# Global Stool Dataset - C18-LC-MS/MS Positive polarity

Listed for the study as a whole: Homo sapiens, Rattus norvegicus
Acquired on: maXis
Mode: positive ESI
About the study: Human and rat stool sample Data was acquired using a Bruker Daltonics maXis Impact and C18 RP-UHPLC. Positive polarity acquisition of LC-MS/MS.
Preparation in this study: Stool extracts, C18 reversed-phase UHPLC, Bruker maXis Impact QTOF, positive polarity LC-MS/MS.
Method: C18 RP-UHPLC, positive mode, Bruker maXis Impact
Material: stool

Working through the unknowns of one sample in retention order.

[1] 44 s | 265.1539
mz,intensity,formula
121.0786,15,
123.0907,18,C7H11N2+ loss of C7H10O3
133.0751,10,C8H9N2+ loss of C6H12O3
159.0942,14,
163.0869,15,C9H11N2O+ loss of C5H10O2
165.1023,100,C9H13N2O+ loss of C5H8O2
166.1055,19,
167.0795,13,
245.0893,10,
265.1542,80,C14H21N2O3+ precursor
-> Likely formula C14H20N2O3 ([M+H]+, ion C14H21N2O3+). A better scan would help confirm this.

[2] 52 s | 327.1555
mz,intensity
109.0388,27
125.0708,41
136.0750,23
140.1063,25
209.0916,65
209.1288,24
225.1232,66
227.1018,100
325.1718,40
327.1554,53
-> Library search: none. Candidate ion formulas, none certain: C15H23N2O6+ (79% of fragment height). If right, neutral C15H22N2O6, [M+H]+. Assuming C15H23N2O6+: assigned ions: 227.1018 C10H15N2O4+, 225.1232 C11H17N2O3+, 209.1288 C11H17N2O2+, 209.0916 C10H13N2O3+, 140.1063 C8H14NO+, 136.0750 C8H10NO+, 125.0708 C6H9N2O+, 109.0388 C5H5N2O+.

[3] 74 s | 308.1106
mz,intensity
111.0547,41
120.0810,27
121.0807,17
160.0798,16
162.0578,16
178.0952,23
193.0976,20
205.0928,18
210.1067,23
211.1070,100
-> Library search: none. Formula: undetermined. Fragments with one fitting formula: 120.0810 C8H10N+.

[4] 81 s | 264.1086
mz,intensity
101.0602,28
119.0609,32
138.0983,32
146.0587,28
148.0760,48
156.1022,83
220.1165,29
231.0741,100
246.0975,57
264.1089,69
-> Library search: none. Formula: undetermined. Neutral losses: H2O to 246.0975.

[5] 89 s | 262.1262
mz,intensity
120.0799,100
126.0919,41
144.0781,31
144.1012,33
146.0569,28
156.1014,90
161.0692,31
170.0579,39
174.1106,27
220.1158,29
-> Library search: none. Candidate ion formulas, none certain: C11H20NO6+ (84% of fragment height). Neutral losses: C2H2O to 220.1158.

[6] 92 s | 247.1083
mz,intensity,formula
120.0795,15,C8H10N+ loss of C5H5NO3
129.0702,39,C10H9+ loss of C3H6N2O3
130.0672,21,
132.0792,28,C9H10N+ loss of C4H5NO3
143.0699,15,C7H11O3+ loss of C6H4N2
146.0627,21,
156.0799,100,C11H10N+ loss of C2H5NO3
157.0838,21,
160.0764,14,C10H10NO+ loss of C3H5NO2
188.0693,19,C11H10NO2+ loss of C2H5NO
-> Likely formula C13H14N2O3 ([M+H]+, ion C13H15N2O3+).

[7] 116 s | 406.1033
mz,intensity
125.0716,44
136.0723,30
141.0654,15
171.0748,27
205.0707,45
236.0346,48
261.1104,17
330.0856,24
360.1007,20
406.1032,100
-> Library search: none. Candidate ion formulas, none certain: C16H19F3N3O4S+ (100% of fragment height); C18H20N3O6S+ (92% of fragment height). If right, neutral C16H18F3N3O4S, [M+H]+. Assuming C16H19F3N3O4S+: fragment formulas: 360.1007 C15H17F3N3O2S+, 136.0723 C3H10N3O3+.

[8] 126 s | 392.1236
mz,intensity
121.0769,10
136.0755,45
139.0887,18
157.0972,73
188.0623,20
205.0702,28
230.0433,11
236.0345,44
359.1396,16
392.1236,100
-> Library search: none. Candidate ion formulas, none certain: C16H21F3N3O3S+ (95% of fragment height).

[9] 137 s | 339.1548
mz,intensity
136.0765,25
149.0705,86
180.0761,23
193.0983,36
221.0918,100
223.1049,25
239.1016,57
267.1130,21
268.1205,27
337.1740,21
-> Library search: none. Formula: undetermined. Neutral losses: C6H10O4 to 193.0983, C8H13NO5 to 136.0765.

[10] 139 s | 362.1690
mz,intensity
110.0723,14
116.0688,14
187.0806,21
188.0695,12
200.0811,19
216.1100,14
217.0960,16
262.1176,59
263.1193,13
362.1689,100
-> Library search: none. Formula: undetermined. Neutral losses: C6H10O4 to 216.1100.

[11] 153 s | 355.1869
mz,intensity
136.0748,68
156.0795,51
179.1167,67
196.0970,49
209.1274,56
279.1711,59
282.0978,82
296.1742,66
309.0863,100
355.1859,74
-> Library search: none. Formula: undetermined. Neutral losses: C6H10O4 to 209.1274.

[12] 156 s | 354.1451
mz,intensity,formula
136.0761,21,C8H10NO+
140.0665,9,
152.1056,11,C9H14NO+
235.1439,9,
237.1054,11,
281.0915,31,C16H13N2O3+ loss of C3H7NO
282.0992,41,
283.1029,10,
309.0866,44,C17H13N2O4+ loss of C2H7N
354.1431,100,C19H20N3O4+ precursor
-> Likely formula C19H19N3O4 ([M+H]+, ion C19H20N3O4+).
Chance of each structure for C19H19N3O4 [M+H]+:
  CN(C)C(=O)Cc1c(-c2ccc(C(=O)O)cc2)nc2ccc(CO)cn12 (in silico) 0.05
  Cc1ccc(-c2nc3ccc(C(=O)O)cn3c2CC(=O)N(C)C)cc1O (in silico) 0.05
  CN(C)C(=O)Cc1c(-c2ccc(CO)cc2)nc2ccc(C(=O)O)cn12 (in silico) 0.03
  other 0.87

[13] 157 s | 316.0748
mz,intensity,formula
108.0444,41,C6H6NO+
135.0545,14,C7H7N2O+ loss of C8H7NO2S
140.0160,11,C6H6NOS+ loss of C9H8N2O2
150.0425,16,
152.0704,17,C8H10NO2+ loss of C7H4N2OS
165.0116,46,C7H5N2OS+ loss of C8H9NO2
166.0190,20,
167.0269,100,C7H7N2OS+ loss of C8H7NO2
298.0642,17,C15H12N3O2S+ loss of H2O
316.0745,57,C15H14N3O3S+ precursor
-> Likely formula C15H13N3O3S ([M+H]+, ion C15H14N3O3S+).

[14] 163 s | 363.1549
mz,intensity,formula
120.0447,10,C7H6NO+
120.0790,8,
129.1020,8,C6H13N2O+
156.0778,10,
163.0494,29,C8H7N2O2+
201.0675,9,
245.0900,9,C13H13N2O3+ loss of C5H10O3
263.1017,81,C13H15N2O4+ loss of C5H8O2
264.1060,10,
363.1550,100,C18H23N2O6+ precursor
-> Best ion formula, uncertain: C18H23N2O6+.
Chance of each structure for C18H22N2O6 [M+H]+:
  CC(C)(C)OC(=O)NC(Cc1ccccc1)C(=O)ON1C(=O)CCC1=O 0.49
  other 0.51

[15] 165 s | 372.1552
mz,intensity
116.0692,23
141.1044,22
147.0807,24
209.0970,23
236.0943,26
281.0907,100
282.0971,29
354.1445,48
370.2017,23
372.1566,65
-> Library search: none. Formula: undetermined. Neutral losses: H2O to 354.1445, C3H9NO2 to 281.0907. Fragments with one fitting formula: 116.0692 C5H10NO2+.

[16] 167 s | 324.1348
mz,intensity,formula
110.0692,9,
161.1081,23,C10H13N2+ loss of C8H5NO3
204.0935,8,
207.1128,17,
221.1059,10,C15H13N2+ loss of C3H5NO3
265.0965,65,C16H13N2O2+ loss of C2H5NO
266.1034,66,
267.1089,12,
293.0916,39,C17H13N2O3+ loss of CH5N
324.1332,100,C18H18N3O3+ precursor
-> Likely formula C18H17N3O3 ([M+H]+, ion C18H18N3O3+).
Chance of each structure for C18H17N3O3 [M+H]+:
  CNC(=O)Cc1c(-c2ccc(C(=O)O)cc2)nc2ccc(C)cn12 (in silico) 0.14
  CNC(=O)Cc1c(-c2ccc(C)cc2)nc2ccc(C(=O)O)cn12 (in silico) 0.07
  other 0.79

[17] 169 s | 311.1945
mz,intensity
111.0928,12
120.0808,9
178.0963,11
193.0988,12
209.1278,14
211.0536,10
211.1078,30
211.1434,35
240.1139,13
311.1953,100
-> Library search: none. Formula: undetermined. Fragments with one fitting formula: 120.0808 C8H10N+, 111.0928 C6H11N2+.

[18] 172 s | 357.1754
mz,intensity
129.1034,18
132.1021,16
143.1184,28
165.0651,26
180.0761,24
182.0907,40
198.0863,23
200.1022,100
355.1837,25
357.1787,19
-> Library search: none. Candidate ion formulas, none certain: C15H25N4O6+ (90% of fragment height). Fragments with one fitting formula: 129.1034 C6H13N2O+.

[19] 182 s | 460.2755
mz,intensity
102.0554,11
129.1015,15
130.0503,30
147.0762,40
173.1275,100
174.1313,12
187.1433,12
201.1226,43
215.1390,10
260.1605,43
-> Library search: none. Formula: undetermined. Fragments with one fitting formula: 102.0554 C4H8NO2+.

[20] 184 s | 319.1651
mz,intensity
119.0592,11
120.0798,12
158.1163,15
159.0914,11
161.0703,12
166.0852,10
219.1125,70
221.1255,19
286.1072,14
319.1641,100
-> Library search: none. Formula: undetermined.

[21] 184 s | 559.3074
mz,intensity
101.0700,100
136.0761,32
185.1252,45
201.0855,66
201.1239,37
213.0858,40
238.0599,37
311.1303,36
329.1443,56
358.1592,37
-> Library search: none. Formula: undetermined. Fragments with one fitting formula: 101.0700 C4H9N2O+.

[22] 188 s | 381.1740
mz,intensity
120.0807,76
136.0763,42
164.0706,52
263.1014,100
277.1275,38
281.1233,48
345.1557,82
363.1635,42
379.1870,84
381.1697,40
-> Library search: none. Formula: undetermined. Neutral losses: H2O to 363.1635. Fragments with one fitting formula: 120.0807 C8H10N+.

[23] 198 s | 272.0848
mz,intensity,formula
94.0642,10,C6H8N+ loss of C8H6N2OS
119.0598,44,C7H7N2+ loss of C7H7NOS
120.0598,8,
122.0605,16,C7H8NO+ loss of C7H6N2S
145.0992,7,
154.0320,100,C7H8NOS+ loss of C7H6N2
155.0341,12,
180.1006,7,
239.1055,17,
272.0826,9,C14H14N3OS+ precursor
-> Best ion formula, uncertain: C14H14N3OS+.
Chance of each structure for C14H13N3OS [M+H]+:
  Cc1c(CSc2nc3ccccc3[nH]2)[nH]ccc1=O 0.39
  2-[(4-methoxy-2-pyridinyl)methylsulfanyl]-1H-benzimidazole, COc1ccnc(CSc2nc3ccccc3[nH]2)c1 0.04
  other 0.57

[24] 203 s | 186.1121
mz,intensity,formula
98.0967,19,C6H12N+ loss of C3H4O3
98.9789,12,
109.0659,23,C7H9O+ loss of C2H7NO2
110.0583,16,C6H8NO+ loss of C3H8O2
110.0944,16,
118.0625,12,
126.0903,100,C7H12NO+ loss of C2H4O2
138.0882,23,
156.0984,17,
170.0597,17,
-> Best ion formula, uncertain: C9H16NO3+.

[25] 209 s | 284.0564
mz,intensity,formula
106.0652,6,
107.0731,31,
136.0756,100,
137.0791,10,
156.0118,5,
185.0643,6,
205.0707,64,
206.0742,7,
220.0576,8,C9H9F3NO2+ loss of CH4OS
284.0551,9,C10H13F3NO3S+ precursor
-> Tentatively Cc1c(OCC(F)(F)F)ccnc1CS(C)(=O)=O (C10H12F3NO3S, [M+H]+). Likely class: Pyridines and derivatives.
Chance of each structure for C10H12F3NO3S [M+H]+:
  Cc1c(OCC(F)(F)F)ccnc1CS(C)(=O)=O 0.53
  Cc1c(OCC(F)(F)F)ccnc1CS(=O)CO 0.08
  other 0.39

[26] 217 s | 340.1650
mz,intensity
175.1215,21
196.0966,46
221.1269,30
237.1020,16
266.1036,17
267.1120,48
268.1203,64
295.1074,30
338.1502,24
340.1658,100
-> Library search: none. Candidate ion formulas, none certain: C19H22N3O3+ (81% of fragment height). If right, neutral C19H21N3O3, [M+H]+. Assuming C19H22N3O3+: assigned ions: 295.1074 C17H15N2O3+, 267.1120 C16H15N2O2+, 237.1020 C15H13N2O+, 221.1269 C12H17N2O2+, 196.0966 C10H14NO3+, 175.1215 C11H15N2+. Neutral losses: C2H7N to 295.1074.

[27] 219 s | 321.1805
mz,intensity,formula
122.0604,45,C7H8NO+ loss of C10H17NO3
138.0898,53,C8H12NO+ loss of C9H13NO3
159.0907,42,C10H11N2+ loss of C7H14O4
164.0694,56,C9H10NO2+ loss of C8H15NO2
180.1022,38,
243.1496,75,C15H19N2O+ loss of C2H6O3
248.1508,43,
285.1625,40,
303.1696,100,C17H23N2O3+ loss of H2O
321.1843,43,
-> Best ion formula, uncertain: C17H25N2O4+. A better scan would help confirm this.

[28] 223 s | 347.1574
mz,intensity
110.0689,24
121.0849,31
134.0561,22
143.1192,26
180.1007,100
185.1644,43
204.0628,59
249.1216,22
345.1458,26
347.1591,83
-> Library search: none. Formula: undetermined. Fragments with one fitting formula: 143.1192 C7H15N2O+, 121.0849 C5H13O3+.

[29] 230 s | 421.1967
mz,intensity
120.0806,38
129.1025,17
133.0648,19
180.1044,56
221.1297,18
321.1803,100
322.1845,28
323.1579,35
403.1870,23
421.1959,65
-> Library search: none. Formula: undetermined. Neutral losses: H2O to 403.1870. Fragments with one fitting formula: 120.0806 C8H10N+.

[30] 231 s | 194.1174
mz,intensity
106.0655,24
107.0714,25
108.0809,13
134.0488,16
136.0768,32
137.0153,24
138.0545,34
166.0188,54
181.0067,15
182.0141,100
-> Likely formula C11H15NO2 ([M+H]+, ion C11H16NO2+). Much of the strong signal is not assigned to this ion.

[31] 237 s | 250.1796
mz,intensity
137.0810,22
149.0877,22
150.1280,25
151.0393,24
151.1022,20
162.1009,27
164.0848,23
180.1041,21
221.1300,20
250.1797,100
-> Best ion formula, uncertain: C15H24NO2+. Much of the strong signal is not assigned to this ion.

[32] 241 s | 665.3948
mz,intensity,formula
101.0613,11,
133.0863,100,C6H13O3+
134.0890,19,
136.0739,15,
145.0863,15,C7H13O3+
177.1111,55,C8H17O4+
180.1024,21,
215.1364,11,
278.1084,11,
301.1295,12,C14H21O7+
-> Likely formula C29H60O16 ([M+H]+, ion C29H61O16+). A better scan would help confirm this.

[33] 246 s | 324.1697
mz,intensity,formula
180.1019,20,
221.0691,16,C14H9N2O+ loss of C5H13NO
222.0782,28,
251.1179,98,C16H15N2O+ loss of C3H7NO
252.1235,70,
279.0759,100,
280.0802,18,
304.1522,19,
322.1650,17,
324.1718,68,
-> The ion is C19H22N3O2+. A better scan would help confirm this.

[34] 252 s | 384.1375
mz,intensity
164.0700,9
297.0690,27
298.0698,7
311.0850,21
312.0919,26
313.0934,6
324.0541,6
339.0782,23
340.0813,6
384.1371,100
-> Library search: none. Formula: undetermined. Neutral losses: C2H7N to 339.0782.
